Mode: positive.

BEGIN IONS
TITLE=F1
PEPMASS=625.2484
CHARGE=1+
111.0443 21
114.0915 121
140.0466 28
151.0390 22
155.0701 40 C8H11O3+
181.0493 999 C9H9O4+
182.0527 105
193.0858 25
199.0599 70 C9H11O5+
228.1593 29
247.1327 29
265.1430 139 C15H21O4+
266.1464 28
325.0912 40 C15H17O8+
343.1017 49 C15H19O9+
END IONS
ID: Tentatively COc1cc(C(=O)OCC2OC(OC3CC4(C)COC(C)(C3)C4(O)C=CC(C)=CC(=O)O)C(O)C(O)C2O)cc(OC)c1O or a related isomer (C30H40O14, [M+H]+). Class: Tannins. Estimated probability 0.63. Retention time: 179 s.
Candidates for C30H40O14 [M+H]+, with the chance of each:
  COc1cc(C(=O)OCC2OC(OC3CC4(C)COC(C)(C3)C4(O)C=CC(C)=CC(=O)O)C(O)C(O)C2O)cc(OC)c1O: 63%
  none of these: 37%

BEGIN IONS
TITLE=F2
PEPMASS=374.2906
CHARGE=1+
85.0653 111 C5H9O+
99.0443 187 C5H7O2+
105.0701 123 C8H9+
107.0858 216 C8H11+
109.1014 130 C8H13+
114.0915 999 C6H12NO+
123.0805 120
125.0961 340
127.1117 258 C8H15O+
151.1115 98 C10H15O+
155.1064 271 C9H15O2+
169.1221 166 C10H17O2+
175.1479 165 C13H19+
189.1272 169 C13H17O+
193.1586 410 C13H21O+
211.1689 615 C13H23O2+
212.1724 97
275.2001 248 C18H27O2+ (loss of C2H13NO3)
293.2105 567 C18H29O3+ (loss of C2H11NO2)
294.2141 145
311.2211 747 C18H31O4+ (loss of C2H9NO)
312.2242 216
END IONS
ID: Ion formula probably C20H40NO5+. Another ion of the same compound would help confirm this. Estimated probability 0.54. Retention time: 202 s.

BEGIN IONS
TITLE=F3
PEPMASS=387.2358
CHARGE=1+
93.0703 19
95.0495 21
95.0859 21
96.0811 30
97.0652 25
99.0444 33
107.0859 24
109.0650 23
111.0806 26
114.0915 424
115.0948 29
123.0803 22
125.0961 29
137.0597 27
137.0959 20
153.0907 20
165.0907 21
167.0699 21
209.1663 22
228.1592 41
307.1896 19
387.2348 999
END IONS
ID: Ion formula probably C18H36NaO7+. Another ion of the same compound would help confirm this. Retention time: 200 s.

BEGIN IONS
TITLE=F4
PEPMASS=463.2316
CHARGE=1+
96.0811 85
107.0494 830 C7H7O+
108.0527 62
114.0915 999
115.0948 60
121.0649 66 C8H9O+
131.0491 243 C9H7O+
133.0647 137 C9H9O+
145.0646 76 C10H9O+
147.0803 131 C10H11O+
159.0802 65 C11H11O+
173.0595 225 C11H9O2+
173.0958 113 C12H13O+
187.1115 207 C13H15O+
189.1271 98 C13H17O+
197.0593 63 C13H9O2+
209.1648 86
213.1275 80 C15H17O+
228.1591 133
307.1689 173
341.2427 65
349.1795 132 C23H25O3+
END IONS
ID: The ion is C25H35O8+. Estimated probability 0.93. Retention time: 198 s.

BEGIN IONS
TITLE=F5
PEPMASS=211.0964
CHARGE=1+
95.0494 29
105.0336 644 C7H5O+ benzoyl
106.0368 58
149.0593 999 C9H9O2+ (*CCOC(=O)c1ccccc1)
150.0626 125
END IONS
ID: [M+H]+ of C11H14O4, probably 2-(2-Hydroxyethoxy)ethyl benzoate, O=C(OCCOCCO)c1ccccc1. Class: Benzene and substituted derivatives. Estimated probability 0.76. Retention time: 177 s.
Candidates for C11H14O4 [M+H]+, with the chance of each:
  2-(2-Hydroxyethoxy)ethyl benzoate, O=C(OCCOCCO)c1ccccc1: 76%
  none of these: 24%

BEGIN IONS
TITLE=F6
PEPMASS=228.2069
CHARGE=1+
85.0661 71
95.0505 118
95.0860 151 C7H11+
99.0444 136
105.0338 901 C7H5O+
107.0857 60 C8H11+
109.1016 97 C8H13+
114.0916 228 C6H12NO+
123.0820 57
149.0597 694
150.0630 93
151.1114 72
156.1382 999 C9H18NO+ (loss of C3H8N2)
157.1417 132
163.0277 170
183.1490 999 C10H19N2O+ (loss of C2H7N)
184.1549 132
184.1715 61
193.1251 102
197.0119 206
207.0542 138
215.0225 70
END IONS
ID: Ion formula probably C12H26N3O+. This scan alone may not settle the call. Estimated probability 0.84. Retention time: 176 s.

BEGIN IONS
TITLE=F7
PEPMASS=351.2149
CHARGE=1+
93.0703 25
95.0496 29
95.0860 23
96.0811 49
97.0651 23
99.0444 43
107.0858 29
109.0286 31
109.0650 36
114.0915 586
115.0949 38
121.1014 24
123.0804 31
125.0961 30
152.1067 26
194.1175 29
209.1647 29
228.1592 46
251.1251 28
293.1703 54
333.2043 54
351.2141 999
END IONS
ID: By mass alone: 114.0915 C6H12NO+, 109.0650 C7H9O+, 109.0286 C6H5O2+, 107.0858 C8H11+, 99.0444 C5H7O2+, 96.0811 C6H10N+, 95.0496 C6H7O+. Retention time: 181 s.

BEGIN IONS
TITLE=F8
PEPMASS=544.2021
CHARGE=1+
114.0915 64
140.0466 25
153.0544 56 C8H9O3+
155.0701 40 C8H11O3+
181.0493 999 C9H9O4+
182.0527 116
185.0806 199 C9H13O4+
186.0839 23
199.0598 85 C9H11O5+
325.0912 63 C15H17O8+
343.1019 41 C15H19O9+
END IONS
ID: Tentatively COc1cc(C(=O)OCC2OC(Oc3cc(OC)c(OC)c(OC)c3)C(O)C(O)C2O)cc(OC)c1O or a related isomer (C24H30O13, [M+NH4]+). Class: Tannins. Estimated probability 0.53. Retention time: 176 s.
Candidates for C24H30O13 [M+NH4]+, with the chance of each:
  COc1cc(C(=O)OCC2OC(Oc3cc(OC)c(OC)c(OC)c3)C(O)C(O)C2O)cc(OC)c1O: 38%
  none of these: 62%

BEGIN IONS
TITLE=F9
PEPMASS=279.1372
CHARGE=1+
107.0494 116 C7H7O+
109.0650 45 C7H9O+
114.0915 61
116.0623 43
117.0702 97 C9H9+
123.0441 46 C7H7O2+
129.0699 43 C10H9+
131.0491 71 C9H7O+
135.0803 86
145.0647 44 C10H9O+
199.0751 89 C13H11O2+ (loss of C6H8)
211.0751 610 C14H11O2+ (loss of C5H8)
212.0784 106
223.0751 76 C15H11O2+ (loss of C4H8)
225.0906 576 C15H13O2+ (loss of C4H6)
226.0941 116
232.1692 112
233.1727 43
237.0906 590 C16H13O2+ (loss of C3H6)
238.0944 134
251.1063 46 C17H15O2+ (loss of C2H4)
279.1372 999 C19H19O2+ precursor
END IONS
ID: Tentatively Oc1ccc2cc1Oc1ccc(cc1)CCC=CC=CC2 or a related isomer (C19H18O2, [M+H]+). Estimated probability 0.51. Retention time: 186 s.
Candidates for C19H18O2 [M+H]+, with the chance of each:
  Oc1ccc2cc1Oc1ccc(cc1)CCC=CC=CC2: 41%
  Oc1ccc2cc1-c1cc(ccc1O)CCC=CC=CC2: 3%
  none of these: 56%

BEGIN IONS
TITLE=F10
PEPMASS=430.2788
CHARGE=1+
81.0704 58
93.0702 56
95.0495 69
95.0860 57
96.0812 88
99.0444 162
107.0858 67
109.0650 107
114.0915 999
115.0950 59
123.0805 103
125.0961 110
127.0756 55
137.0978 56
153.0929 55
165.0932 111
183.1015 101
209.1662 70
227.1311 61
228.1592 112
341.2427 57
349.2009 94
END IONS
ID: Formula candidates: C22H40NO7+ (80% of fragment height). By mass alone: 127.0756 C7H11O2+, 114.0915 C6H12NO+, 109.0650 C7H9O+, 107.0858 C8H11+, 99.0444 C5H7O2+, 96.0812 C6H10N+, 95.0860 C7H11+, 95.0495 C6H7O+, 93.0702 C7H9+, 81.0704 C6H9+. Retention time: 202 s.

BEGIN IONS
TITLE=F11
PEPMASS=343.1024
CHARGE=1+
81.0340 32
81.0704 24
83.0496 29
85.0288 46 C4H5O2+
93.0702 28
95.0495 41 C6H7O+
95.0859 30
99.0444 58 C5H7O2+
107.0858 36
109.0650 41 C7H9O+
114.0915 199
125.0961 33
137.0596 29
140.0466 69
155.0701 67 C8H11O3+
163.0751 25
181.0493 999 C9H9O4+
182.0527 120
199.0627 34
233.1532 25
291.1998 32
325.0975 26
END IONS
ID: Ion formula probably C15H19O9+. Estimated probability 0.61. Retention time: 194 s.

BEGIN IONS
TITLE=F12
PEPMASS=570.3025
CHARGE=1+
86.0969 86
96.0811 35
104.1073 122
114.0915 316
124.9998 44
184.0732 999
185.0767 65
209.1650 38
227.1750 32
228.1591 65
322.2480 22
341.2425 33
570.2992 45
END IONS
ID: By mass alone: 114.0915 C6H12NO+, 104.1073 C5H14NO+, 86.0969 C5H12N+. Retention time: 191 s.

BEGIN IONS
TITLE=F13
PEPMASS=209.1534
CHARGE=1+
83.0496 89 C5H7O+
93.0702 150 C7H9+
95.0495 159 C6H7O+
99.0444 238 C5H7O2+
99.0807 100 C6H11O+
105.0337 501 C7H5O+
105.0701 128 C8H9+
107.0857 123 C8H11+
109.0650 280 C7H9O+
109.1013 134 C8H13+
111.0806 83 C7H11O+ (loss of C6H10O)
119.0856 112 C9H11+ (loss of C4H10O2)
121.1012 91 C9H13+ (loss of C4H8O2)
123.0805 123
133.1011 182 C10H13+ (loss of C3H8O2)
145.1010 239 C11H13+ (loss of C2H8O2)
147.1167 92 C11H15+ (loss of C2H6O2)
149.0596 999
151.1115 153 C10H15O+ (loss of C3H6O)
153.0907 192 C9H13O2+ (loss of C4H8)
163.1115 230 C11H15O+ (loss of C2H6O)
191.1064 325
END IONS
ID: Ion C13H21O2+, likely [M+H]+ of C13H20O2; structure open. Estimated probability 0.94. Retention time: 183 s.

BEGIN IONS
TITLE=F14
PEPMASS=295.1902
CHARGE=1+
81.0704 85 C6H9+
93.0702 99 C7H9+
95.0858 92 C7H11+
99.0444 142 C5H7O2+
107.0858 116 C8H11+
109.0650 159 C7H9O+
111.0807 130 C7H11O+
114.0915 999
121.1027 87
123.0805 98
125.0596 97 C7H9O2+
125.0961 160
127.0753 88 C7H11O2+
127.1117 113 C8H15O+
133.1011 82 C10H13+
149.0959 95 C10H13O+
153.0908 118 C9H13O2+
167.1064 118 C10H15O2+
195.1014 81 C11H15O3+
209.1168 175 C12H17O3+ (loss of C5H10O)
237.0907 84
277.1841 107
END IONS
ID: Ion C17H27O4+, likely [M+H]+ of C17H26O4; structure open. Estimated probability 0.87. Retention time: 195 s.

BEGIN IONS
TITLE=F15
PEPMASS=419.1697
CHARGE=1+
96.0812 74
107.0494 94 C7H7O+
114.0915 838
145.0647 75 C10H9O+
159.0803 75 C11H11O+
167.0701 534 C9H11O3+
168.0735 78
173.0596 179 C11H9O2+
187.0751 64 C12H11O2+
205.0857 306 C12H13O3+
209.1648 67
217.0857 249 C13H13O3+
228.1592 97
247.0962 128 C14H15O4+
269.0803 65 C16H13O4+
315.0857 675 C17H15O6+
316.0894 155
330.1093 999 C18H18O6+•
331.1130 274
343.1170 91 C19H19O6+ (loss of C3H8O2)
351.1218 89 C21H19O5+ (loss of CH8O3)
383.1482 148 C22H23O6+ (loss of 2 H2O)
END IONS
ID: [M+H]+ of C22H26O8; probably syringaresinol, COc1cc(C2OCC3C(c4cc(OC)c(O)c(OC)c4)OCC23)cc(OC)c1O or a near isomer. Estimated probability 0.77. Retention time: 198 s.
Candidates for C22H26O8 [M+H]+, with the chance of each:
  syringaresinol, COc1cc(C2OCC3C(c4cc(OC)c(O)c(OC)c4)OCC23)cc(OC)c1O: 32%
  none of these: 68%

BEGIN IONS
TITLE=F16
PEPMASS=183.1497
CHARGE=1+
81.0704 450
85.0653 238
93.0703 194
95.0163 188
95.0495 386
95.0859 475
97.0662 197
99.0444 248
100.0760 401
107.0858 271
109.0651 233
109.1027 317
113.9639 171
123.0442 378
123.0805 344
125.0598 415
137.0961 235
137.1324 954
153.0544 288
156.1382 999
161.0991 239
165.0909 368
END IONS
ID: Ion formula probably C10H19N2O+. This scan alone may not settle the call. Retention time: 182 s.

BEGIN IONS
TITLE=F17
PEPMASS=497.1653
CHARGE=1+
81.0340 31
96.0811 28
109.0287 23
111.0443 24
114.0915 306
115.0948 24
125.0598 47 C7H9O2+
151.0389 999 C8H7O3+
152.0422 93
153.0545 57 C8H9O3+
169.0493 134 C8H9O4+
185.0807 141 C9H13O4+
209.1647 33
227.1752 23
228.1591 45
275.0907 37
295.0807 80 C14H15O7+
313.0917 27
341.2421 27
END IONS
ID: Tentatively COc1cc(C(=O)OCC2OC(Oc3cc(OC)c(OC)c(OC)c3)C(O)C(O)C2O)ccc1O or a related isomer (C23H28O12, [M+H]+). Estimated probability 0.52. Retention time: 180 s.
Candidates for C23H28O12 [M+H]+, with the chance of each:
  COc1cc(C(=O)OCC2OC(Oc3cc(OC)c(OC)c(OC)c3)C(O)C(O)C2O)ccc1O: 27%
  none of these: 73%

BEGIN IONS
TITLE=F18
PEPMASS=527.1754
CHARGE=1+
81.0340 23
114.0915 88
140.0466 30
153.0544 56 C8H9O3+
155.0701 43 C8H11O3+
181.0493 999 C9H9O4+
182.0526 117
185.0805 140 C9H13O4+
199.0598 62 C9H11O5+
325.0911 54 C15H17O8+
END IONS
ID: Tentatively COc1cc(C(=O)OCC2OC(Oc3cc(OC)c(OC)c(OC)c3)C(O)C(O)C2O)cc(OC)c1O or a related isomer (C24H30O13, [M+H]+). Class: Tannins. Estimated probability 0.53. Retention time: 176 s.
Candidates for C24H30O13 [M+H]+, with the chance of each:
  COc1cc(C(=O)OCC2OC(Oc3cc(OC)c(OC)c(OC)c3)C(O)C(O)C2O)cc(OC)c1O: 12%
  COc1cc(OC)c(OC2OC(COC(=O)c3cc(OC)c(O)c(OC)c3)C(O)C(O)C2O)c(OC)c1 (in silico): 4%
  none of these: 84%

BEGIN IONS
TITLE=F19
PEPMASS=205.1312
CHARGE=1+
105.0700 22
114.0914 19
117.0700 25
119.0856 28 C9H11+ (loss of CH7N2NaO)
123.0804 19
137.0959 29 C9H13O+ (loss of CH5N2Na)
145.0647 106
145.1013 23
147.0437 26
147.0805 23
147.1164 20
149.0960 66 C10H13O+ (loss of H5N2Na)
161.0959 42
165.0907 19
178.1200 689 C9H17NNaO+ (loss of HCN)
179.0704 22
179.1236 77
187.0751 31
189.0909 19
189.1271 26
196.1305 18
205.1311 999 C10H18N2NaO+ precursor
END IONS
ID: Ion formula probably C10H18N2NaO+. Estimated probability 0.85. Retention time: 176 s.

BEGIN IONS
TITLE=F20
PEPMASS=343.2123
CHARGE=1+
75.0446 45 C3H7O2+
81.0704 46 C6H9+
83.0497 48 C5H7O+
85.0289 48 C4H5O2+
93.0703 43 C7H9+
95.0495 58 C6H7O+
95.0859 46 C7H11+
99.0444 83 C5H7O2+
107.0494 125 C7H7O+
107.0858 61 C8H11+
109.0650 67 C7H9O+
114.0915 338
125.0961 61
131.0491 96 C9H7O+
137.0597 47 C8H9O2+
140.0467 69
155.0702 70 C8H11O3+
163.0750 52 C10H11O2+
181.0493 999 C9H9O4+
182.0528 130
199.0730 59
299.1607 76
END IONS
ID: Ion formula probably C18H31O6+. This scan alone may not settle the call. Estimated probability 0.76. Retention time: 196 s.

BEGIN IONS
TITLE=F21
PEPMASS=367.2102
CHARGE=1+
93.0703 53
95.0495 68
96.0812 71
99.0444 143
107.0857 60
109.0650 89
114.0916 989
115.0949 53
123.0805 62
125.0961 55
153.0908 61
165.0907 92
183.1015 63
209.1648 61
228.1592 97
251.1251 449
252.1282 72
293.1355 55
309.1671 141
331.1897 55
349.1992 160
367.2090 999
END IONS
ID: Mass differences fit H2O to 349.1992. By mass alone: 114.0916 C6H12NO+, 109.0650 C7H9O+, 107.0857 C8H11+, 99.0444 C5H7O2+, 96.0812 C6H10N+, 95.0495 C6H7O+, 93.0703 C7H9+. Retention time: 183 s.

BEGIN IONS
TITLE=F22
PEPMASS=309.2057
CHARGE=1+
93.0703 199 C7H9+
95.0859 190 C7H11+
99.0444 419 C5H7O2+
99.0808 180 C6H11O+
101.0600 276 C5H9O2+
107.0857 341 C8H11+
109.0650 214 C7H9O+
109.1013 201 C8H13+
114.0915 999
121.1012 183 C9H13+
123.0805 287
125.0961 381
127.0752 192 C7H11O2+
127.1117 233 C8H15O+
133.1010 185 C10H13+
135.0803 215
137.0959 194 C9H13O+
147.1167 214 C11H15+
149.0595 270 C9H9O2+
155.1064 181 C9H15O2+
163.1115 178 C11H15O+
287.6850 184
END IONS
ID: The ion is C18H29O4+. Estimated probability 1.00. Retention time: 193 s.

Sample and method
Source given for the study: Bike
Acquired on: Q Exactive
Preparation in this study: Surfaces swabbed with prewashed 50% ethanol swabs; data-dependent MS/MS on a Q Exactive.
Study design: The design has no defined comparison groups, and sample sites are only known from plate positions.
Material: swab of bike, helmet or lock surface
Setting: bike and helmet surfaces
Extract: 50% ethanol swab
Data set: Wide MS Course Human Habitat Group 1
